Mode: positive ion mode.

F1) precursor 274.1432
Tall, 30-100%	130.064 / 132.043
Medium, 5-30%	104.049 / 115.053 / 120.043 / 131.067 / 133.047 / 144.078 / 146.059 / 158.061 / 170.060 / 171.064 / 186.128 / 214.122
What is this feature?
Likely formula C16H19NO3 ([M+H]+, ion C16H20NO3+). Retention 494 s.
Chance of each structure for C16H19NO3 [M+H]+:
- 15% [1-(1H-indol-3-yl)-4-methyl-3-oxopentan-2-yl] acetate, CC(=O)OC(Cc1c[nH]c2ccccc12)C(=O)C(C)C
- 3% [1-(1H-indol-3-yl)-4-methyl-2-oxopentan-3-yl] acetate, CC(=O)OC(C(=O)Cc1c[nH]c2ccccc12)C(C)C
- 82% none of these
Annotated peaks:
- 214.122 = C14H16NO+ (loss of C2H4O2)
- 170.060 = C11H8NO+
- 146.059 = C9H8NO+
- 144.078 = C10H10N+
- 132.043 = C8H6NO+
- 130.064 = C9H8N+
- 120.043 = C7H6NO+
- 115.053 = C9H7+
- 104.049 = C7H6N+

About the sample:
Organism: Xenorhabdus
MS platform: impact
Preparation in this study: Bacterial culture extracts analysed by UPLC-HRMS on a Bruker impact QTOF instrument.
Study: Xenorhabdus Photorhabdus GoetheUni
